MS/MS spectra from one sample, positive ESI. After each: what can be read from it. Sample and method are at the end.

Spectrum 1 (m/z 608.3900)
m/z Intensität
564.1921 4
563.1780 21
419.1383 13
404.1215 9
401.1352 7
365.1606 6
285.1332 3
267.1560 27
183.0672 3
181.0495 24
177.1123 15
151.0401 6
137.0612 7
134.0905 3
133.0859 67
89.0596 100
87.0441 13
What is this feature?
Likely HO-PEG13-OH, OCCOCCOCCOCCOCCOCCOCCOCCOCCOCCOCCOCCOCCO (C26H54O14, [M+NH4]+). Likely class: Organooxygen compounds. (p = 0.83). RT = 2.5 min.
Possible structures for C26H54O14 [M+NH4]+ (probability): HO-PEG13-OH, OCCOCCOCCOCCOCCOCCOCCOCCOCCOCCOCCOCCOCCO: 0.83; something else: 0.17
Peak formulas, by exact mass: 181.0495 C9H9O4+; 177.1123 C8H17O4+; 151.0401 C8H7O3+; 137.0612 C8H9O2+; 133.0859 C6H13O3+; 89.0596 C4H9O2+; 87.0441 C4H7O2+

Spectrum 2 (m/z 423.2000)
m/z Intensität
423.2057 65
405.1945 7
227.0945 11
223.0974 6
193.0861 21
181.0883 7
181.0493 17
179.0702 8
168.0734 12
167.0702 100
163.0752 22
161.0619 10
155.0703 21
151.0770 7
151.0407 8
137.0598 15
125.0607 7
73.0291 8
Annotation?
Ion C22H31O8+, likely [M+H]+ of C22H30O8; structure open. (p = 0.89). RT = 2.5 min.
Possible structures for C22H30O8 [M+H]+ (probability): 5,5'-Dimethoxysecoisolariciresinol, COc1cc(CC(CO)C(CO)Cc2cc(OC)c(O)c(OC)c2)cc(OC)c1O: 0.38; COc1cc(CC(O)C(O)CC(O)CCc2cc(OC)c(O)c(OC)c2)ccc1O: 0.04; something else: 0.58
Peak formulas, by exact mass: 423.2057 C22H31O8+ precursor; 405.1945 C22H29O7+ (loss of H2O); 223.0974 C12H15O4+; 193.0861 C11H13O3+; 181.0493 C9H9O4+; 179.0702 C10H11O3+; 167.0702 C9H11O3+; 163.0752 C10H11O2+; 155.0703 C8H11O3+; 137.0598 C8H9O2+; 125.0607 C7H9O2+; 73.0291 C3H5O2+

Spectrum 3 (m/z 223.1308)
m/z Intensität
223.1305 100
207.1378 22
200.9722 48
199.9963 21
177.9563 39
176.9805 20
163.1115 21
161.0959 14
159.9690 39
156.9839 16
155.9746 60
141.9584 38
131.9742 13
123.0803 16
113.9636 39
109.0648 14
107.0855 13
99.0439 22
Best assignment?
Reads as inorganic or metal-containing ion. This scan alone may not settle the call. (p = 0.78). RT = 2.5 min

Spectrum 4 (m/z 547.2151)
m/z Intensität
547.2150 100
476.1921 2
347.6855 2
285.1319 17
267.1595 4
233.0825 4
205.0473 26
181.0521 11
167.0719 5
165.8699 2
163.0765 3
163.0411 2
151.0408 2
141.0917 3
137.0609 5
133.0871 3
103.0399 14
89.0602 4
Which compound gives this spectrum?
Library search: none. No formula scored well. Fragments with one fitting formula: 89.0602 C4H9O2+. RT = 2.5 min

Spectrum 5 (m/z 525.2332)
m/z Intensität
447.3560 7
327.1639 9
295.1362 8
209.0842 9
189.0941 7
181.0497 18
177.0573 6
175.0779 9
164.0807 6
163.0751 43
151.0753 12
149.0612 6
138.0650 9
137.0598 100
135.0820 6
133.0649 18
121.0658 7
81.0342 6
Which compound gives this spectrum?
[M+H]+ of C26H36O11; a weak lead is Secoisolariciresinol monoglucoside, COc1cc(CC(CO)C(COC2OC(CO)C(O)C(O)C2O)Cc2ccc(O)c(OC)c2)ccc1O or something close to it. Likely class: Lignan glycosides. (p = 0.50). RT = 2.5 min.
Possible structures for C26H36O11 [M+H]+ (probability): Secoisolariciresinol monoglucoside, COc1cc(CC(CO)C(COC2OC(CO)C(O)C(O)C2O)Cc2ccc(O)c(OC)c2)ccc1O: 0.27; something else: 0.73
Peak formulas, by exact mass: 327.1639 C13H27O9+; 295.1362 C12H23O8+; 181.0497 C9H9O4+; 163.0751 C10H11O2+; 151.0753 C9H11O2+; 149.0612 C9H9O2+; 137.0598 C8H9O2+; 133.0649 C9H9O+; 121.0658 C8H9O+; 81.0342 C5H5O+

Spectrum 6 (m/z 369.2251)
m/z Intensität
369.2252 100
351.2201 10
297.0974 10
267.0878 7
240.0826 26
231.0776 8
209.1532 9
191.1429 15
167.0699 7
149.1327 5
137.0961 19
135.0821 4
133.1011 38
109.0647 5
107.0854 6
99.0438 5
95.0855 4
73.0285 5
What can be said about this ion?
Ion formula probably C20H33O6+. Another ion of the same compound would help confirm this. (p = 0.59). RT = 2.5 min.
Peak formulas, by exact mass: 369.2252 C20H33O6+ precursor; 209.1532 C13H21O2+; 191.1429 C13H19O+; 167.0699 C9H11O3+; 149.1327 C11H17+; 137.0961 C9H13O+; 133.1011 C10H13+; 109.0647 C7H9O+; 107.0854 C8H11+; 99.0438 C5H7O2+; 95.0855 C7H11+; 73.0285 C3H5O2+

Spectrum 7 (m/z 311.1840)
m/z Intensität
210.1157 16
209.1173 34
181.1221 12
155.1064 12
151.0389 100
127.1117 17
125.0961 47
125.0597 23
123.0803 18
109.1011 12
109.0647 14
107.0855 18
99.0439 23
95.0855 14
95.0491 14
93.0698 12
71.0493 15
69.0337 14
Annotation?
Ion formula probably C20H24NO2+. The selected precursor is its M+1 isotope peak. (p = 0.52). RT = 2.6 min

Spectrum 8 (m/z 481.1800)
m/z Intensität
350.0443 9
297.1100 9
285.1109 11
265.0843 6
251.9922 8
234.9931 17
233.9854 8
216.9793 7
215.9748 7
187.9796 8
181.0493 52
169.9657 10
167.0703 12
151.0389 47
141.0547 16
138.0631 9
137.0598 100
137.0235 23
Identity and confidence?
Ion formula probably C27H29O8+. This scan alone may not settle the call. (p = 0.51). RT = 2.6 min.
Peak formulas, by exact mass: 297.1100 C18H17O4+; 285.1109 C17H17O4+; 265.0843 C17H13O3+; 181.0493 C9H9O4+; 167.0703 C9H11O3+; 151.0389 C8H7O3+; 141.0547 C7H9O3+; 137.0598 C8H9O2+; 137.0235 C7H5O3+

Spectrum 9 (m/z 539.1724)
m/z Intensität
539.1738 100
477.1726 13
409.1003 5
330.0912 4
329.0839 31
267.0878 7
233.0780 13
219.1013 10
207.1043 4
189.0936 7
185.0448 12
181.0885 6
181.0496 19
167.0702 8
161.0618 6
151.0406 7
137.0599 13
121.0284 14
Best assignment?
Ion formula probably C23H32NaO13+. (p = 0.57). RT = 2.6 min.
Peak formulas, by exact mass: 539.1738 C23H32NaO13+ precursor; 477.1726 C22H30NaO10+ (loss of CH2O3); 409.1003 C15H21O13+; 267.0878 C13H15O6+; 233.0780 C11H14NaO4+; 219.1013 C13H15O3+; 185.0448 C8H9O5+; 181.0496 C9H9O4+; 167.0702 C9H11O3+; 137.0599 C8H9O2+; 121.0284 C7H5O2+

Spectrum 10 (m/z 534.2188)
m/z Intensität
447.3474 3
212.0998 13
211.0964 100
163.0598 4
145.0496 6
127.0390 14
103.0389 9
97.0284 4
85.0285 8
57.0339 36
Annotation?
Ion C23H36NO13+, likely [M+NH4]+ of C23H32O13; structure open. (p = 0.89). RT = 2.6 min.
Peak formulas, by exact mass: 211.0964 C11H15O4+; 145.0496 C6H9O4+; 127.0390 C6H7O3+; 103.0389 C4H7O3+; 85.0285 C4H5O2+; 57.0339 C3H5O+

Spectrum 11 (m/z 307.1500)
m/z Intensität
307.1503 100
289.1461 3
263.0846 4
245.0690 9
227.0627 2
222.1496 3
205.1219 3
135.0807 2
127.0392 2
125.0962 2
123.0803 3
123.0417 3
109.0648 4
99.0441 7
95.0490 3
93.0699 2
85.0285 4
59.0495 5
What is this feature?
Ion C15H24NaO5+, likely [M+Na]+ of C15H24O5; structure open. (p = 0.76). RT = 2.6 min.
Peak formulas, by exact mass: 307.1503 C15H24NaO5+ precursor; 205.1219 C13H17O2+; 135.0807 C9H11O+; 127.0392 C6H7O3+; 123.0803 C8H11O+; 123.0417 C5H8NaO2+; 109.0648 C7H9O+; 99.0441 C5H7O2+; 95.0490 C6H7O+; 93.0699 C7H9+; 85.0285 C4H5O2+; 59.0495 C3H7O+

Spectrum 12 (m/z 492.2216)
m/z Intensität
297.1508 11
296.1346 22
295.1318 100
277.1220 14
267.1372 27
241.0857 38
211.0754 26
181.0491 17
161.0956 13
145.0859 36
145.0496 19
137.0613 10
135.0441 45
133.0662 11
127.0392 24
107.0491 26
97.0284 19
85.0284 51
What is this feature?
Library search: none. Ranked ion formulas (unconfirmed): C25H34NO9+ (93% of fragment height). Fragments with one fitting formula: 85.0284 C4H5O2+. RT = 2.6 min

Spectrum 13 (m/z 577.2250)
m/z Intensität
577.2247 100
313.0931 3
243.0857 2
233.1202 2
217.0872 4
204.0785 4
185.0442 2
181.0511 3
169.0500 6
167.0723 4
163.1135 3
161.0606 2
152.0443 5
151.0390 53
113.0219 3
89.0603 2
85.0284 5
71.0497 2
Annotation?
Ion formula probably C27H38NaO12+. This scan alone may not settle the call. (p = 0.62). RT = 2.6 min.
Peak formulas, by exact mass: 577.2247 C27H38NaO12+ precursor; 313.0931 C14H17O8+; 217.0872 C13H13O3+; 181.0511 C9H9O4+; 169.0500 C8H9O4+; 151.0390 C8H7O3+; 85.0284 C4H5O2+

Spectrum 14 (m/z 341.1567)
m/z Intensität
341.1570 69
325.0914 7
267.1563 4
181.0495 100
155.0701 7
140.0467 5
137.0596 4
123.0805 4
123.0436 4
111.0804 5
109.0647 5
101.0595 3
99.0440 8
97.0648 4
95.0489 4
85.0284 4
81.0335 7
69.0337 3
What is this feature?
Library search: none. Ranked ion formulas (unconfirmed): C15H26NaO7+ (95% of fragment height). RT = 2.6 min

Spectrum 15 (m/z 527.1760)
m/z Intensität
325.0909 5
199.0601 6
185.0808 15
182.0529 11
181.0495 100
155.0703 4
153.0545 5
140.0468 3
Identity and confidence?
[M+H]+ of C24H30O13; a weak lead is COc1cc(C(=O)OCC2OC(Oc3cc(OC)c(OC)c(OC)c3)C(O)C(O)C2O)cc(OC)c1O or something close to it. Likely class: Tannins. (p = 0.53). RT = 2.6 min.
Possible structures for C24H30O13 [M+H]+ (probability): COc1cc(C(=O)OCC2OC(Oc3cc(OC)c(OC)c(OC)c3)C(O)C(O)C2O)cc(OC)c1O: 0.12; COc1cc(OC)c(OC2OC(COC(=O)c3cc(OC)c(O)c(OC)c3)C(O)C(O)C2O)c(OC)c1 (in silico): 0.04; something else: 0.84
Peak formulas, by exact mass: 325.0909 C15H17O8+; 199.0601 C9H11O5+; 185.0808 C9H13O4+; 181.0495 C9H9O4+; 155.0703 C8H11O3+; 153.0545 C8H9O3+

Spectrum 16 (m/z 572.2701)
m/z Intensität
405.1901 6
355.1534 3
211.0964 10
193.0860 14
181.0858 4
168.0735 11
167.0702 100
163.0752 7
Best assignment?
[M+NH4]+ of C27H38O12; a weak lead is Ssioriside, COc1cc(CC(CO)C(COC2OCC(O)C(O)C2O)Cc2cc(OC)c(O)c(OC)c2)cc(OC)c1O or something close to it. (p = 0.64). RT = 2.6 min.
Possible structures for C27H38O12 [M+NH4]+ (probability): Ssioriside, COc1cc(CC(CO)C(COC2OCC(O)C(O)C2O)Cc2cc(OC)c(O)c(OC)c2)cc(OC)c1O: 0.64; something else: 0.36
Peak formulas, by exact mass: 405.1901 C22H29O7+; 211.0964 C11H15O4+; 193.0860 C11H13O3+; 167.0702 C9H11O3+; 163.0752 C10H11O2+

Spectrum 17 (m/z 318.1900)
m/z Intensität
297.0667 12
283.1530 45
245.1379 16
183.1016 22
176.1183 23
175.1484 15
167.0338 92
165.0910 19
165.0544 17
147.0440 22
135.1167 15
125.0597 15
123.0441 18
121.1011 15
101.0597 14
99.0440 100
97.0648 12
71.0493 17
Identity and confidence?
Ion C15H28NO6+, likely [M+NH4]+ of C15H24O6; structure open. (p = 0.87). RT = 2.6 min.
Peak formulas, by exact mass: 283.1530 C15H23O5+ (loss of H2O + NH3); 245.1379 C12H21O5+ (loss of C3H7NO); 183.1016 C10H15O3+; 175.1484 C13H19+; 167.0338 C8H7O4+; 165.0910 C10H13O2+; 165.0544 C9H9O3+; 147.0440 C9H7O2+; 135.1167 C10H15+; 125.0597 C7H9O2+; 123.0441 C7H7O2+; 121.1011 C9H13+; 101.0597 C5H9O2+; 99.0440 C5H7O2+; 97.0648 C6H9O+; 71.0493 C4H7O+

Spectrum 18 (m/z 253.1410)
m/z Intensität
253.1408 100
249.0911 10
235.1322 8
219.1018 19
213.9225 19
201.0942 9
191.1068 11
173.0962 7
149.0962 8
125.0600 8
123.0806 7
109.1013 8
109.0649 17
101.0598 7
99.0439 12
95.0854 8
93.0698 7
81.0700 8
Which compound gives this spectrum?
Ion formula probably C14H21O4+. This scan alone may not settle the call. (p = 0.60). RT = 2.6 min.
Peak formulas, by exact mass: 253.1408 C14H21O4+ precursor; 235.1322 C14H19O3+ (loss of H2O); 219.1018 C13H15O3+ (loss of CH6O); 191.1068 C12H15O2+ (loss of C2H6O2); 173.0962 C12H13O+ (loss of C2H8O3); 149.0962 C10H13O+; 125.0600 C7H9O2+; 123.0806 C8H11O+; 109.1013 C8H13+; 109.0649 C7H9O+; 101.0598 C5H9O2+; 99.0439 C5H7O2+; 95.0854 C7H11+; 93.0698 C7H9+; 81.0700 C6H9+

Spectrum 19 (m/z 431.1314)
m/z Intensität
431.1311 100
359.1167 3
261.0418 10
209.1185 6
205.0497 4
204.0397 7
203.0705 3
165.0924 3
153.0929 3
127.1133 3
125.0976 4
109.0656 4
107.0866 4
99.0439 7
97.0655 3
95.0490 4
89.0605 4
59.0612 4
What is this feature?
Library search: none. No formula scored well. Fragments with one fitting formula: 127.1133 C8H15O+, 107.0866 C8H11+, 89.0605 C4H9O2+, 59.0612 C2H7N2+. Possible markers: 89.0605 (polyethylene glycol unit). RT = 2.6 min

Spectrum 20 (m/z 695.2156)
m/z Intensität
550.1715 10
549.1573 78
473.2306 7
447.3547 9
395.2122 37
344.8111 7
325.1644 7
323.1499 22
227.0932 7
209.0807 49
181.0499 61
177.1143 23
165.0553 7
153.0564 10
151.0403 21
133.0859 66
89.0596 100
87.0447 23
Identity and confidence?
Ion C30H40NaO17+, likely [M+Na]+ of C30H40O17; structure open. Likely class: Tannins. Another ion of the same compound would help confirm this. (p = 0.89). RT = 2.6 min.
Peak formulas, by exact mass: 549.1573 C24H30NaO13+; 323.1499 C17H23O6+; 227.0932 C11H15O5+; 209.0807 C11H13O4+; 181.0499 C9H9O4+; 165.0553 C9H9O3+; 151.0403 C8H7O3+; 133.0859 C6H13O3+; 89.0596 C4H9O2+; 87.0447 C4H7O2+

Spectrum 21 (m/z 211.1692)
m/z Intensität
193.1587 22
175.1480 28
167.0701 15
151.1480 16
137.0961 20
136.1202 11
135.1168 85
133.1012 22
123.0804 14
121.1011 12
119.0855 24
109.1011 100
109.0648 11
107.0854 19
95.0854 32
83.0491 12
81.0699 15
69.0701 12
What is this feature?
Ion C13H23O2+, likely [M+H]+ of C13H22O2; structure open. (p = 0.83). RT = 2.6 min.
Peak formulas, by exact mass: 193.1587 C13H21O+ (loss of H2O); 175.1480 C13H19+ (loss of 2 H2O); 151.1480 C11H19+ (loss of C2H4O2); 137.0961 C9H13O+ (loss of C4H10O); 135.1168 C10H15+ (loss of C3H8O2); 133.1012 C10H13+ (loss of C3H10O2); 123.0804 C8H11O+ (loss of C5H12O); 121.1011 C9H13+ (loss of C4H10O2); 109.1011 C8H13+; 109.0648 C7H9O+; 107.0854 C8H11+; 95.0854 C7H11+; 83.0491 C5H7O+; 81.0699 C6H9+; 69.0701 C5H9+

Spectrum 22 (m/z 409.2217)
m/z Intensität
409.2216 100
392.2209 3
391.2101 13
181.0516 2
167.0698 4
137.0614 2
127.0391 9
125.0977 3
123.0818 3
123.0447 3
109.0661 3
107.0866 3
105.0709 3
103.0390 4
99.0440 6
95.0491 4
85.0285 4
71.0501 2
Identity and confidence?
Ion C20H34NaO7+, likely [M+Na]+ of C20H34O7; structure open. (p = 0.83). RT = 2.6 min.
Peak formulas, by exact mass: 409.2216 C20H34NaO7+ precursor; 391.2101 C20H32NaO6+ (loss of H2O); 167.0698 C9H11O3+; 127.0391 C6H7O3+; 123.0818 C8H11O+; 123.0447 C7H7O2+; 109.0661 C7H9O+; 107.0866 C8H11+; 105.0709 C8H9+; 103.0390 C4H7O3+; 99.0440 C5H7O2+; 95.0491 C6H7O+; 85.0285 C4H5O2+; 71.0501 C4H7O+

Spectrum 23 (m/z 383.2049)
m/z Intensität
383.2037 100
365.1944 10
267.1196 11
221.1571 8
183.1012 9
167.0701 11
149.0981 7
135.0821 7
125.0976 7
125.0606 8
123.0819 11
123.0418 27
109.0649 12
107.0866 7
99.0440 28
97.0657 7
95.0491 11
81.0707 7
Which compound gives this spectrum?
Ion formula probably C18H32NaO7+. The call may need more than this one scan. (p = 0.59). RT = 2.6 min.
Possible structures for C18H32O7 [M+Na]+ (probability): Tributyl citrate, CCCCOC(=O)CC(O)(CC(=O)OCCCC)C(=O)OCCCC: 0.43; something else: 0.57
Peak formulas, by exact mass: 383.2037 C18H32NaO7+ precursor; 365.1944 C18H30NaO6+ (loss of H2O); 267.1196 C12H20NaO5+; 183.1012 C10H15O3+; 167.0701 C9H11O3+; 125.0606 C7H9O2+; 123.0819 C8H11O+; 123.0418 C5H8NaO2+; 109.0649 C7H9O+; 107.0866 C8H11+; 99.0440 C5H7O2+; 97.0657 C6H9O+; 95.0491 C6H7O+; 81.0707 C6H9+

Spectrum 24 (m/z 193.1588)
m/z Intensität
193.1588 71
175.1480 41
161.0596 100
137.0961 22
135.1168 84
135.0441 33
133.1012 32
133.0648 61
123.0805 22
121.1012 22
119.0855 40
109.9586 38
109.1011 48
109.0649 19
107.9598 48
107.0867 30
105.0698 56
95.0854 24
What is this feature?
Composition C13H21O+; not identified further. (p = 1.00). RT = 2.7 min.
Peak formulas, by exact mass: 193.1588 C13H21O+ precursor; 175.1480 C13H19+ (loss of H2O); 137.0961 C9H13O+ (loss of C4H8); 135.1168 C10H15+ (loss of C3H6O); 133.1012 C10H13+ (loss of C3H8O); 123.0805 C8H11O+ (loss of C5H10); 121.1012 C9H13+ (loss of C4H8O); 119.0855 C9H11+ (loss of C4H10O); 109.1011 C8H13+ (loss of C5H8O); 109.0649 C7H9O+ (loss of C6H12); 107.0867 C8H11+ (loss of C5H10O); 105.0698 C8H9+ (loss of C5H12O); 95.0854 C7H11+ (loss of C6H10O)

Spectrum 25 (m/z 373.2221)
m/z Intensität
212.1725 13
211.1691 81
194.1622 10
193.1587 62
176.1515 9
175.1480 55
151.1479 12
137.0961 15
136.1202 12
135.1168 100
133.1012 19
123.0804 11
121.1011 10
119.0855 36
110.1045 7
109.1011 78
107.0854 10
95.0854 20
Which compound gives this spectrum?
Ion C19H33O7+, likely [M+H]+ of C19H32O7; structure open. Likely class: Fatty Acyls. (p = 0.98). RT = 2.7 min.
Possible structures for C19H32O7 [M+H]+ (probability): CC1=CC(=O)CC(C)(C)C1CCC(C)OC1OC(CO)C(O)C(O)C1O: 0.12; something else: 0.88
Peak formulas, by exact mass: 211.1691 C13H23O2+; 193.1587 C13H21O+; 175.1480 C13H19+; 151.1479 C11H19+; 137.0961 C9H13O+; 135.1168 C10H15+; 133.1012 C10H13+; 123.0804 C8H11O+; 121.1011 C9H13+; 119.0855 C9H11+; 109.1011 C8H13+; 107.0854 C8H11+; 95.0854 C7H11+

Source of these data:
Sample origin: Homo sapiens
Acquired on: Q Exactive
Preparation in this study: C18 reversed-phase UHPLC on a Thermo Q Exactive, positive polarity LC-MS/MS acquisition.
Material: feces
Method: C18 RP-UHPLC, positive mode, Q Exactive
Title: ONR HumanStudy
Accession: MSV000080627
